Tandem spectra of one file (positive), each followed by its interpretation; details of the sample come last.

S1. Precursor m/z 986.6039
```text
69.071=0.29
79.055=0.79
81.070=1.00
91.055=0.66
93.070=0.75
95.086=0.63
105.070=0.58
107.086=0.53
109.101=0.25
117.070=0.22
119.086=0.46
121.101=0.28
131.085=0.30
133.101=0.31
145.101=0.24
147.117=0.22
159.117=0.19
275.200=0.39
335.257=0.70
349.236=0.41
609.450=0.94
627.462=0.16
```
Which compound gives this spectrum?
Fragments with one fitting formula: 159.117 C12H15+, 147.117 C11H15+, 145.101 C11H13+, 133.101 C10H13+, 131.085 C10H11+, 121.101 C9H13+, 119.086 C9H11+, 117.070 C9H9+, 109.101 C8H13+, 107.086 C8H11+, 105.070 C8H9+, 95.086 C7H11+, 93.070 C7H9+, 91.055 C7H7+, 81.070 C6H9+, 79.055 C6H7+. Commonly read as 91.055 (benzyl or tropylium), though other structures fit. Collision energy 27.5.

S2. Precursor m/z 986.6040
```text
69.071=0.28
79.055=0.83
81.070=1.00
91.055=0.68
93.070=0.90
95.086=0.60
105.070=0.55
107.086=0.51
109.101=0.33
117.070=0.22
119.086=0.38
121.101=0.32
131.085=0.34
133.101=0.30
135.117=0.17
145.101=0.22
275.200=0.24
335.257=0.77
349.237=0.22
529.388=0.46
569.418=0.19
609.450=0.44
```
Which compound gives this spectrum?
Fragments with one fitting formula: 145.101 C11H13+, 135.117 C10H15+, 133.101 C10H13+, 131.085 C10H11+, 121.101 C9H13+, 119.086 C9H11+, 117.070 C9H9+, 109.101 C8H13+, 107.086 C8H11+, 105.070 C8H9+, 95.086 C7H11+, 93.070 C7H9+, 91.055 C7H7+, 81.070 C6H9+, 79.055 C6H7+. Commonly read as 91.055 (benzyl or tropylium), though other structures fit. Collision energy 27.5.

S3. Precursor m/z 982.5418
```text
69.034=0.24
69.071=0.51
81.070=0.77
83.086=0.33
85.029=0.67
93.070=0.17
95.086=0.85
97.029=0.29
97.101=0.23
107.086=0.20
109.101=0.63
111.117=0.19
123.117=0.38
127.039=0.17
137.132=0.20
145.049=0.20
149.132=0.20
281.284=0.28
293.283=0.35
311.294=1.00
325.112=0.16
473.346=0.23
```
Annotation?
Fragments with one fitting formula: 149.132 C11H17+, 145.049 C6H9O4+, 137.132 C10H17+, 127.039 C6H7O3+, 123.117 C9H15+, 111.117 C8H15+, 109.101 C8H13+, 107.086 C8H11+, 97.101 C7H13+, 97.029 C5H5O2+, 95.086 C7H11+, 93.070 C7H9+, 85.029 C4H5O2+, 83.086 C6H11+, 81.070 C6H9+. Collision energy 27.5.

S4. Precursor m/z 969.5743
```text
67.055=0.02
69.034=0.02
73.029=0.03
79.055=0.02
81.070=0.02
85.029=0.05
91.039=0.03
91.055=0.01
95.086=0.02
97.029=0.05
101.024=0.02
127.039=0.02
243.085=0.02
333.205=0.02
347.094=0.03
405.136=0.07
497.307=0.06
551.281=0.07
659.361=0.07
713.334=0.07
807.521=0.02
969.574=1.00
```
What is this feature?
Best ion formula, uncertain: C49H86NaO17+. Estimated probability 0.61. Collision energy 27.5.
Assigned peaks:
- 969.574 = C49H86NaO17+ precursor
- 807.521 = C43H76NaO12+
- 713.334 = C33H54NaO15+
- 659.361 = C31H56NaO13+
- 551.281 = C27H44NaO10+
- 497.307 = C34H41O3+
- 347.094 = C12H20NaO10+
- 333.205 = C18H30NaO4+
- 127.039 = C6H7O3+
- 101.024 = C4H5O3+
- 97.029 = C5H5O2+
- 95.086 = C7H11+
- 91.055 = C7H7+
- 91.039 = C3H7O3+
- 85.029 = C4H5O2+
- 81.070 = C6H9+
- 79.055 = C6H7+
- 73.029 = C3H5O2+
- 69.034 = C4H5O+
- 67.055 = C5H7+

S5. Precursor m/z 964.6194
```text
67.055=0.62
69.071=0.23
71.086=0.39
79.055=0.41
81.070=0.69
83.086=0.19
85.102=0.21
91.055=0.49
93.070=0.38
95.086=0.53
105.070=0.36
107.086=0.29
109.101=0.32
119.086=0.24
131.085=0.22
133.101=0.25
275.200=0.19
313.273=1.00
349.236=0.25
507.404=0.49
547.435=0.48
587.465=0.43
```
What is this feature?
Fragments with one fitting formula: 133.101 C10H13+, 131.085 C10H11+, 119.086 C9H11+, 109.101 C8H13+, 107.086 C8H11+, 105.070 C8H9+, 95.086 C7H11+, 93.070 C7H9+, 91.055 C7H7+, 85.102 C6H13+, 83.086 C6H11+, 81.070 C6H9+, 79.055 C6H7+, 71.086 C5H11+. Commonly read as 91.055 (benzyl or tropylium), though other structures fit. Collision energy 27.5.

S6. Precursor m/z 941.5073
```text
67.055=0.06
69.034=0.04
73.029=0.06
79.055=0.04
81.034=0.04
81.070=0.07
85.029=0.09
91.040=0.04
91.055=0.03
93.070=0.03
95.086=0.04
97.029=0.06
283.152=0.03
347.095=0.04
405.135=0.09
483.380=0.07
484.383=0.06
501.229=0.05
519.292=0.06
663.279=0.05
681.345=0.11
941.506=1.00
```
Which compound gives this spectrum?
C46H78NaO18+; most likely C46H78O18 as [M+Na]+. No structure assigned. Estimated probability 0.74. Collision energy 27.5.
Assigned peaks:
- 941.506 = C46H78NaO18+ precursor
- 681.345 = C33H54NaO13+
- 519.292 = C27H44NaO8+
- 501.229 = C31H33O6+
- 483.380 = C30H52NaO3+
- 347.095 = C12H20NaO10+
- 283.152 = C13H24NaO5+
- 97.029 = C5H5O2+
- 95.086 = C7H11+
- 93.070 = C7H9+
- 91.055 = C7H7+
- 91.040 = C3H7O3+
- 85.029 = C4H5O2+
- 81.070 = C6H9+
- 81.034 = C5H5O+
- 79.055 = C6H7+
- 73.029 = C3H5O2+
- 69.034 = C4H5O+
- 67.055 = C5H7+

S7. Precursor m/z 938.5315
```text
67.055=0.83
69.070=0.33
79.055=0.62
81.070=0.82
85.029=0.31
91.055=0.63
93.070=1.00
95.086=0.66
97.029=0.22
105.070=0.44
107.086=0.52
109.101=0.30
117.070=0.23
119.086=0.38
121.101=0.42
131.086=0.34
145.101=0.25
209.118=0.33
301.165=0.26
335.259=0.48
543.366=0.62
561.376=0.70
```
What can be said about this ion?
Fragments with one fitting formula: 145.101 C11H13+, 131.086 C10H11+, 121.101 C9H13+, 119.086 C9H11+, 117.070 C9H9+, 109.101 C8H13+, 107.086 C8H11+, 105.070 C8H9+, 97.029 C5H5O2+, 95.086 C7H11+, 93.070 C7H9+, 91.055 C7H7+, 85.029 C4H5O2+, 81.070 C6H9+, 79.055 C6H7+, 69.070 C5H9+. Commonly read as 91.055 (benzyl or tropylium), though other structures fit. Collision energy 27.5.

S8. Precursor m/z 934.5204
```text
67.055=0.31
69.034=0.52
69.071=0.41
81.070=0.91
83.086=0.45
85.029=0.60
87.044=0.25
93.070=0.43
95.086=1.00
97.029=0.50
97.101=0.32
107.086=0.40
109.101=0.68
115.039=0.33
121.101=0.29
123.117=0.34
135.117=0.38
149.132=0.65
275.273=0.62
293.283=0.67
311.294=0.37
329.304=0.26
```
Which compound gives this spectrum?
Fragments with one fitting formula: 149.132 C11H17+, 135.117 C10H15+, 123.117 C9H15+, 121.101 C9H13+, 115.039 C5H7O3+, 109.101 C8H13+, 107.086 C8H11+, 97.101 C7H13+, 97.029 C5H5O2+, 95.086 C7H11+, 93.070 C7H9+, 87.044 C4H7O2+, 85.029 C4H5O2+, 83.086 C6H11+, 81.070 C6H9+. Collision energy 27.5.

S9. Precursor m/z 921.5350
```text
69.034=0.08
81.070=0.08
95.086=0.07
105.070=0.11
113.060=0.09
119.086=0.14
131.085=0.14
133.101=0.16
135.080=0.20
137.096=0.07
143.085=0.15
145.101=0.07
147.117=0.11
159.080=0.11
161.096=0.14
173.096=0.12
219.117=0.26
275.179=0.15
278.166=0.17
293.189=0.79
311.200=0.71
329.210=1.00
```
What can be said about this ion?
Fragments with one fitting formula: 147.117 C11H15+, 145.101 C11H13+, 143.085 C11H11+, 137.096 C9H13O+, 135.080 C9H11O+, 133.101 C10H13+, 131.085 C10H11+, 119.086 C9H11+, 113.060 C6H9O2+, 105.070 C8H9+, 95.086 C7H11+, 81.070 C6H9+. Collision energy 27.5.

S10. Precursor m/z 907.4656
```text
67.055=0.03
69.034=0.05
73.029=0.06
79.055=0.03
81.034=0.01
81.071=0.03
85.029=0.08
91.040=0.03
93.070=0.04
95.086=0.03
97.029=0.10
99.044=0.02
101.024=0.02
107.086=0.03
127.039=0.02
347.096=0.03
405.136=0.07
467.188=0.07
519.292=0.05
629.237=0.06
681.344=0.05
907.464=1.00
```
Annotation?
C45H72NaO17+; most likely C45H72O17 as [M+Na]+. No structure assigned. Estimated probability 0.85. Collision energy 27.5.
Assigned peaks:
- 907.464 = C45H72NaO17+ precursor
- 519.292 = C27H44NaO8+
- 467.188 = C21H32NaO10+
- 405.136 = C15H26NaO11+
- 347.096 = C12H20NaO10+
- 127.039 = C6H7O3+
- 107.086 = C8H11+
- 101.024 = C4H5O3+
- 99.044 = C5H7O2+
- 97.029 = C5H5O2+
- 95.086 = C7H11+
- 93.070 = C7H9+
- 91.040 = C3H7O3+
- 85.029 = C4H5O2+
- 81.071 = C6H9+
- 81.034 = C5H5O+
- 79.055 = C6H7+
- 73.029 = C3H5O2+
- 69.034 = C4H5O+
- 67.055 = C5H7+

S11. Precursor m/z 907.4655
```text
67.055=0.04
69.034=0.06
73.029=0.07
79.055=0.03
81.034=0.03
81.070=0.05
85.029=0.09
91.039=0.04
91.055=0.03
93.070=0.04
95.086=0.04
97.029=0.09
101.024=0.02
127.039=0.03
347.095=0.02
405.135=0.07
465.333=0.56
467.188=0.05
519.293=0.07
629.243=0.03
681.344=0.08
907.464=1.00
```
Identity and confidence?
C45H72NaO17+; most likely C45H72O17 as [M+Na]+. No structure assigned. Estimated probability 0.81. Collision energy 27.5.
Assigned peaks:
- 907.464 = C45H72NaO17+ precursor
- 681.344 = C33H54NaO13+
- 519.293 = C27H44NaO8+
- 467.188 = C21H32NaO10+
- 465.333 = C29H46NaO3+
- 127.039 = C6H7O3+
- 101.024 = C4H5O3+
- 97.029 = C5H5O2+
- 95.086 = C7H11+
- 93.070 = C7H9+
- 91.055 = C7H7+
- 91.039 = C3H7O3+
- 85.029 = C4H5O2+
- 81.070 = C6H9+
- 81.034 = C5H5O+
- 79.055 = C6H7+
- 73.029 = C3H5O2+
- 69.034 = C4H5O+
- 67.055 = C5H7+

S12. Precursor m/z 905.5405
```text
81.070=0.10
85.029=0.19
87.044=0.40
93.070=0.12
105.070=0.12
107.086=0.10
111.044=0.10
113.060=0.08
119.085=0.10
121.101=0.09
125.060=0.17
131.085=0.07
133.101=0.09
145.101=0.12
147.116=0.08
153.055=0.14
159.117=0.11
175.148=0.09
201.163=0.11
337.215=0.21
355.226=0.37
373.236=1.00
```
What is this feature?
Fragments with one fitting formula: 159.117 C12H15+, 153.055 C8H9O3+, 145.101 C11H13+, 133.101 C10H13+, 131.085 C10H11+, 125.060 C7H9O2+, 121.101 C9H13+, 119.085 C9H11+, 113.060 C6H9O2+, 111.044 C6H7O2+, 107.086 C8H11+, 105.070 C8H9+, 93.070 C7H9+, 87.044 C4H7O2+, 85.029 C4H5O2+, 81.070 C6H9+. Collision energy 27.5.

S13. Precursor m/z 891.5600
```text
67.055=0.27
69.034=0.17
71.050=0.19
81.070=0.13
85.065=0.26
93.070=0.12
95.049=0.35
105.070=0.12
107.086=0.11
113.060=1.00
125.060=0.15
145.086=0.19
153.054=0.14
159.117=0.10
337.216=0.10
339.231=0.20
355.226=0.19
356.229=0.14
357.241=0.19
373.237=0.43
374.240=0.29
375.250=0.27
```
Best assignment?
Fragments with one fitting formula: 159.117 C12H15+, 153.054 C8H9O3+, 145.086 C7H13O3+, 125.060 C7H9O2+, 113.060 C6H9O2+, 107.086 C8H11+, 105.070 C8H9+, 95.049 C6H7O+, 93.070 C7H9+, 85.065 C5H9O+, 81.070 C6H9+, 71.050 C4H7O+. Collision energy 27.5.

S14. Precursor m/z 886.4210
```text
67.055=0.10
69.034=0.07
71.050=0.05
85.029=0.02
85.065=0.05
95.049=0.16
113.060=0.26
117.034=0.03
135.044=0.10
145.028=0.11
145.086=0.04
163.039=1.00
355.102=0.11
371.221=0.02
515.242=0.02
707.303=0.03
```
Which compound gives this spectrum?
Fragments with one fitting formula: 113.060 C6H9O2+, 95.049 C6H7O+, 85.065 C5H9O+. Collision energy 27.5.

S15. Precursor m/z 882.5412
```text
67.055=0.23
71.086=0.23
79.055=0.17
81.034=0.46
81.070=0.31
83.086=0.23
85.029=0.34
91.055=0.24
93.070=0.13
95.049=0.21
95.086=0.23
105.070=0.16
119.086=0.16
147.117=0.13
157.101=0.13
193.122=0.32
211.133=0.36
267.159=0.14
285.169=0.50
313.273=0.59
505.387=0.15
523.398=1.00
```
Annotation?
C43H80NO17+; most likely C43H76O17 as [M+NH4]+. No structure assigned. Estimated probability 0.81. Collision energy 27.5.
Assigned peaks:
- 523.398 = C31H55O6+
- 313.273 = C19H37O3+
- 285.169 = C15H25O5+
- 267.159 = C15H23O4+
- 211.133 = C12H19O3+
- 193.122 = C12H17O2+
- 157.101 = C12H13+
- 147.117 = C11H15+
- 119.086 = C9H11+
- 105.070 = C8H9+
- 95.086 = C7H11+
- 95.049 = C6H7O+
- 93.070 = C7H9+
- 91.055 = C7H7+
- 85.029 = C4H5O2+
- 83.086 = C6H11+
- 81.070 = C6H9+
- 81.034 = C5H5O+
- 79.055 = C6H7+
- 71.086 = C5H11+
- 67.055 = C5H7+

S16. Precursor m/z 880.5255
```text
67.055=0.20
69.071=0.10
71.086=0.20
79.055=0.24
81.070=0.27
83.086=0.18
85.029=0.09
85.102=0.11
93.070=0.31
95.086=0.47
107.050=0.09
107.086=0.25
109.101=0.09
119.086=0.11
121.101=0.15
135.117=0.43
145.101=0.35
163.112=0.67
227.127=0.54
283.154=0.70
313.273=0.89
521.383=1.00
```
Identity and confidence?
C43H78NO17+; most likely C43H74O17 as [M+NH4]+. No structure assigned. Estimated probability 0.76. Collision energy 27.5.
Assigned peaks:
- 521.383 = C31H53O6+
- 313.273 = C19H37O3+
- 283.154 = C15H23O5+
- 227.127 = C12H19O4+
- 163.112 = C11H15O+
- 145.101 = C11H13+
- 135.117 = C10H15+
- 121.101 = C9H13+
- 119.086 = C9H11+
- 109.101 = C8H13+
- 107.086 = C8H11+
- 107.050 = C7H7O+
- 95.086 = C7H11+
- 93.070 = C7H9+
- 85.102 = C6H13+
- 85.029 = C4H5O2+
- 83.086 = C6H11+
- 81.070 = C6H9+
- 79.055 = C6H7+
- 71.086 = C5H11+
- 69.071 = C5H9+
- 67.055 = C5H7+

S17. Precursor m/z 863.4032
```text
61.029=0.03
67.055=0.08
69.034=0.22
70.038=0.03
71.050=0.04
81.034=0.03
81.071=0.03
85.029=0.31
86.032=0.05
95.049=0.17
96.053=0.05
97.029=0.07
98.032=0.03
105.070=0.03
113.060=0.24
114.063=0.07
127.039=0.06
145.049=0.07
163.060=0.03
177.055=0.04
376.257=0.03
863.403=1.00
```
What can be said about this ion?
Likely COC1CC(OC2CCC3(C)C(CCC45CCC(C6=CC(=O)OC6)C(C)(CCC43)C5=O)C2)OC(C)C1OC1OC(COC2OC(CO)C(O)C(O)C2O)C(O)C(O)C1O or a close isomer (C42H64O17, [M+Na]+). Estimated probability 0.79. Collision energy 27.5.
Candidates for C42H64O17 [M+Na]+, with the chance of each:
- 79% COC1CC(OC2CCC3(C)C(CCC45CCC(C6=CC(=O)OC6)C(C)(CCC43)C5=O)C2)OC(C)C1OC1OC(COC2OC(CO)C(O)C(O)C2O)C(O)C(O)C1O
- 21% other
Assigned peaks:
- 863.403 = C42H64NaO17+ precursor
- 177.055 = C10H9O3+
- 163.060 = C6H11O5+
- 145.049 = C6H9O4+
- 127.039 = C6H7O3+
- 113.060 = C6H9O2+
- 105.070 = C8H9+
- 97.029 = C5H5O2+
- 95.049 = C6H7O+
- 85.029 = C4H5O2+
- 81.071 = C6H9+
- 81.034 = C5H5O+
- 71.050 = C4H7O+
- 69.034 = C4H5O+
- 67.055 = C5H7+
- 61.029 = C2H5O2+

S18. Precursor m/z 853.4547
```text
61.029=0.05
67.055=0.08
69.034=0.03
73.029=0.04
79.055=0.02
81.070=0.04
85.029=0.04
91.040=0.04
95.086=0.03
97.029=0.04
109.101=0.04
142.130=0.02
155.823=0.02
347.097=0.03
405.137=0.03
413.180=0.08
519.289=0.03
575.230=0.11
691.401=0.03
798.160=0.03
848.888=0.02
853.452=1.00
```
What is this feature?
C42H70NaO16+; most likely C42H70O16 as [M+Na]+. No structure assigned. Estimated probability 0.87. Collision energy 27.5.
Assigned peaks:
- 853.452 = C42H70NaO16+ precursor
- 575.230 = C24H40NaO14+
- 405.137 = C15H26NaO11+
- 347.097 = C14H19O10+
- 109.101 = C8H13+
- 97.029 = C5H5O2+
- 95.086 = C7H11+
- 91.040 = C3H7O3+
- 85.029 = C4H5O2+
- 81.070 = C6H9+
- 79.055 = C6H7+
- 73.029 = C3H5O2+
- 69.034 = C4H5O+
- 67.055 = C5H7+
- 61.029 = C2H5O2+

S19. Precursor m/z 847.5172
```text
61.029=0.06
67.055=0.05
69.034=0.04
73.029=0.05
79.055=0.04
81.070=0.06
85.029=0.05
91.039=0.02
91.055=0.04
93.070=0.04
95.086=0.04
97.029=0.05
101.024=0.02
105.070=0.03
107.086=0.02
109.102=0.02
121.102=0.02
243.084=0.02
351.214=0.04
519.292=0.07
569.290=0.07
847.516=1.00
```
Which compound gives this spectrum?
C45H76NaO13+; most likely C45H76O13 as [M+Na]+. No structure assigned. Estimated probability 0.76. Collision energy 27.5.
Assigned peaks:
- 847.516 = C45H76NaO13+ precursor
- 519.292 = C27H44NaO8+
- 351.214 = C18H32NaO5+
- 243.084 = C9H16NaO6+
- 121.102 = C9H13+
- 109.102 = C8H13+
- 107.086 = C8H11+
- 105.070 = C8H9+
- 101.024 = C4H5O3+
- 97.029 = C5H5O2+
- 95.086 = C7H11+
- 93.070 = C7H9+
- 91.055 = C7H7+
- 91.039 = C3H7O3+
- 85.029 = C4H5O2+
- 81.070 = C6H9+
- 79.055 = C6H7+
- 73.029 = C3H5O2+
- 69.034 = C4H5O+
- 67.055 = C5H7+
- 61.029 = C2H5O2+

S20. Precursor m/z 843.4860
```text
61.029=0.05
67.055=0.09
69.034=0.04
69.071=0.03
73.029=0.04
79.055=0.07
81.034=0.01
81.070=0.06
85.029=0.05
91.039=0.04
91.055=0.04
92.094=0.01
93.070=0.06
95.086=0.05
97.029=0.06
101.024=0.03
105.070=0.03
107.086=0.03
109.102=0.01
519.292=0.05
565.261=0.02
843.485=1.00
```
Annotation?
Fragments with one fitting formula: 109.102 C8H13+, 107.086 C8H11+, 105.070 C8H9+, 101.024 C4H5O3+, 97.029 C5H5O2+, 95.086 C7H11+, 93.070 C7H9+, 91.055 C7H7+, 91.039 C3H7O3+, 85.029 C4H5O2+, 81.070 C6H9+, 81.034 C5H5O+, 79.055 C6H7+, 73.029 C3H5O2+. Commonly read as 91.055 (benzyl or tropylium), though other structures fit. Collision energy 27.5.

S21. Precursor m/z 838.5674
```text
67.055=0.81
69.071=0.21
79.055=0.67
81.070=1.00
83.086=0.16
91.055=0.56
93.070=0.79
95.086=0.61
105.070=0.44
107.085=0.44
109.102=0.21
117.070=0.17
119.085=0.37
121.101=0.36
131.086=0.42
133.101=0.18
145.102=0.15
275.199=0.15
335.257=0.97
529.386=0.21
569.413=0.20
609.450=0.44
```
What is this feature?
Fragments with one fitting formula: 145.102 C11H13+, 133.101 C10H13+, 131.086 C10H11+, 121.101 C9H13+, 119.085 C9H11+, 117.070 C9H9+, 107.085 C8H11+, 105.070 C8H9+, 95.086 C7H11+, 93.070 C7H9+, 91.055 C7H7+, 83.086 C6H11+, 81.070 C6H9+, 79.055 C6H7+. Commonly read as 91.055 (benzyl or tropylium), though other structures fit. Collision energy 27.5.

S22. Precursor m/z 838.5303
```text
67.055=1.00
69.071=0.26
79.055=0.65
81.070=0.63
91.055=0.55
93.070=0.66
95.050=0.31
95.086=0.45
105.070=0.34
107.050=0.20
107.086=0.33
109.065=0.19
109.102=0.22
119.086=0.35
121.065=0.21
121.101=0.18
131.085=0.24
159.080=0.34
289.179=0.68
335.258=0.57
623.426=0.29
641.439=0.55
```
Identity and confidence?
Best ion formula, uncertain: C45H76NO13+. Estimated probability 0.51. Collision energy 27.5.
Assigned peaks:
- 335.258 = C21H35O3+
- 289.179 = C18H25O3+
- 159.080 = C11H11O+
- 131.085 = C10H11+
- 121.101 = C9H13+
- 121.065 = C8H9O+
- 119.086 = C9H11+
- 109.102 = C8H13+
- 109.065 = C7H9O+
- 107.086 = C8H11+
- 107.050 = C7H7O+
- 105.070 = C8H9+
- 95.086 = C7H11+
- 95.050 = C6H7O+
- 93.070 = C7H9+
- 91.055 = C7H7+
- 81.070 = C6H9+
- 79.055 = C6H7+
- 69.071 = C5H9+
- 67.055 = C5H7+

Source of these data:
Source given for the study: Crataegus pinnatifida
Acquired on: Q Exactive
Project: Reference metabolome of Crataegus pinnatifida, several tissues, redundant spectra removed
